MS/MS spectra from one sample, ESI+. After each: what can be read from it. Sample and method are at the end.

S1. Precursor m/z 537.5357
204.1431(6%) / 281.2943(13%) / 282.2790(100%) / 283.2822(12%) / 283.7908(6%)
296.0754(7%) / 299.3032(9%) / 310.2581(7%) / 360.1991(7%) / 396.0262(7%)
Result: Tentatively N-[2-(hexadecanoylamino)ethyl]hexadecanamide, CCCCCCCCCCCCCCCC(=O)NCCNC(=O)CCCCCCCCCCCCCCC or a related isomer (C34H68N2O2, [M+H]+). Class: Fatty Acyls. This scan alone may not settle the call. Eluted at 549 s.
Annotated peaks: 281.2943 C18H37N2+; 282.2790 C18H36NO+
Ranked candidates for C34H68N2O2 [M+H]+: N-[2-(hexadecanoylamino)ethyl]hexadecanamide, CCCCCCCCCCCCCCCC(=O)NCCNC(=O)CCCCCCCCCCCCCCC: 0.53; not listed: 0.47

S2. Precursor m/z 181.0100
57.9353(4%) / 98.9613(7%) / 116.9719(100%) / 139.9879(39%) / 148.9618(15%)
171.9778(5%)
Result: Likely inorganic or metal-containing ion. Eluted at 549 s.

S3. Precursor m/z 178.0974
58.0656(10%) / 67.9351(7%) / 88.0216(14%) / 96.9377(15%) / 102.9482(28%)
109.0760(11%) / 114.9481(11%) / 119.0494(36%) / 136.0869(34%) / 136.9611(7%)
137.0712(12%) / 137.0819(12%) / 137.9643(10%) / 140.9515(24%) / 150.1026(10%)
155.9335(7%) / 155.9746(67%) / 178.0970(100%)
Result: Ion formula probably C9H12N3O+. This spectrum alone may not be enough to confirm it. Eluted at 549 s.

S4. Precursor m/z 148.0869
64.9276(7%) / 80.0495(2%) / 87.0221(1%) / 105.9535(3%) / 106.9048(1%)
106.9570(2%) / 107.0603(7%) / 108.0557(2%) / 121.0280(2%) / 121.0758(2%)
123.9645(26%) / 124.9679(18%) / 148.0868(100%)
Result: Likely formula C8H9N3 ([M+H]+, ion C8H10N3+). Eluted at 550 s.

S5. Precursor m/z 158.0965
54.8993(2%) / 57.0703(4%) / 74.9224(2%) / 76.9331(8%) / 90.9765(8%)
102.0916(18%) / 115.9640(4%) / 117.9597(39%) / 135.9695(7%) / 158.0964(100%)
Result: Likely inorganic or metal-containing ion. This scan alone may not settle the call. Eluted at 550 s.

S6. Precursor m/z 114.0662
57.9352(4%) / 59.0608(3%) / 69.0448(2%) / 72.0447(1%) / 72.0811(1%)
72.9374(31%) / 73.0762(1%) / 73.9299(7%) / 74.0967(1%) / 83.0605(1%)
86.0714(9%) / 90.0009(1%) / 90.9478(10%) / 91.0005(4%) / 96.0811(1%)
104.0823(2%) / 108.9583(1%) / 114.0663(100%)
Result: Composition C4H8N3O+; not identified further. Eluted at 551 s.

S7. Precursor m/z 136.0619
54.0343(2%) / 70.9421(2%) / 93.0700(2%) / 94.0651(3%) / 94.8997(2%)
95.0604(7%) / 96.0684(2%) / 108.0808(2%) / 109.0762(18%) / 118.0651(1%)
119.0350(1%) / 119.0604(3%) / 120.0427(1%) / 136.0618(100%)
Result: Composition C5H6N5+; not identified further. Eluted at 553 s.

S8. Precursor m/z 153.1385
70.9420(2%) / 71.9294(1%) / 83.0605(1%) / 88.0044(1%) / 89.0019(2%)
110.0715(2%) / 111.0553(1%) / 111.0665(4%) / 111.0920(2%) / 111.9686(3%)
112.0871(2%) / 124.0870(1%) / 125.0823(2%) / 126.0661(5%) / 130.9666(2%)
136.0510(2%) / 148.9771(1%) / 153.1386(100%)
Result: Composition C9H17N2+; not identified further. This ion alone may not settle the call. Eluted at 554 s.

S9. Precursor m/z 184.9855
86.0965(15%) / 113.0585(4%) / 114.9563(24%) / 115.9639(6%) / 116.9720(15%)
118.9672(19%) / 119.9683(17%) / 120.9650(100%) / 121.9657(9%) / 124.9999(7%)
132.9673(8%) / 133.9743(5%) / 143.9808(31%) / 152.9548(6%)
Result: Likely inorganic or metal-containing ion. Eluted at 556 s.

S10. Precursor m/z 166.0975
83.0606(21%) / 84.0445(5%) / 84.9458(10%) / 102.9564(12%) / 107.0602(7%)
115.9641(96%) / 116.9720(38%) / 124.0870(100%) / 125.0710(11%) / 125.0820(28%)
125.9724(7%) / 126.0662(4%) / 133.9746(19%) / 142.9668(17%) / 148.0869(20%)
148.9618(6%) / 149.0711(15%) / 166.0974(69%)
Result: Composition C8H12N3O+; not identified further. This scan alone may not settle the call. Eluted at 557 s.

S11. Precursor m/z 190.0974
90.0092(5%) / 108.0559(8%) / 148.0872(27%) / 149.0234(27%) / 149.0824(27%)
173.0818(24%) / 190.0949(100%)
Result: Mass differences fit C2H2O to 148.0872. Small ions: 149.0824 C7H9N4+, 148.0872 C8H10N3+. Eluted at 558 s.

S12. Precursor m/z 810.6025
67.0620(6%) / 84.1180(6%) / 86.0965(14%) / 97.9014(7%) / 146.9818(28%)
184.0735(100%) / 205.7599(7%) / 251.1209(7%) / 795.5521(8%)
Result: Likely formula C46H84NO8P ([M+H]+, ion C46H85NO8P+). Class: Glycerophospholipids. This scan alone may not settle the call. Eluted at 558 s.
Annotated peaks: 86.0965 C5H12N+; 184.0735 C5H15NO4P+

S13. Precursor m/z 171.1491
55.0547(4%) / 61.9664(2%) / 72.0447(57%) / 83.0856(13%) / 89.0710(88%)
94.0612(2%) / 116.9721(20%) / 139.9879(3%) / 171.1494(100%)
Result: [M+H]+ of C9H18N2O; best candidate, uncertain: 3-Cyclohexyl-1,1-dimethylurea, CN(C)C(=O)NC1CCCCC1. Eluted at 561 s.
Annotated peaks: 55.0547 C4H7+; 72.0447 C3H6NO+ (loss of C6H13N); 83.0856 C6H11+ (loss of C3H8N2O); 89.0710 C3H9N2O+ (loss of C6H10); 171.1494 precursor
Ranked candidates for C9H18N2O [M+H]+: 3-Cyclohexyl-1,1-dimethylurea, CN(C)C(=O)NC1CCCCC1: 0.58; not listed: 0.42

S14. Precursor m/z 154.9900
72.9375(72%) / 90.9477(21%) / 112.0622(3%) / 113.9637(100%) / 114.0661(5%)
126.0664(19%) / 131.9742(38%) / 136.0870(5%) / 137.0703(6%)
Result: Likely inorganic or metal-containing ion. Eluted at 563 s.

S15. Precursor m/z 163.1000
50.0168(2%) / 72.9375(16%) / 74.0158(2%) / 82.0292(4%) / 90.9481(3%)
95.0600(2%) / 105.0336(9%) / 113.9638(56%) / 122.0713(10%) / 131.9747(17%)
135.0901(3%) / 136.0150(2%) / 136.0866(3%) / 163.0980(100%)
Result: Unassigned. Eluted at 564 s.

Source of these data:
Sample origin: Mus musculus
Acquired on: Q Exactive
Preparation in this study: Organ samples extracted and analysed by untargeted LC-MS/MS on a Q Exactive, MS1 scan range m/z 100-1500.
Material: heart
Sex: female
Data set: ABX 3D Mouse Plates 22-28
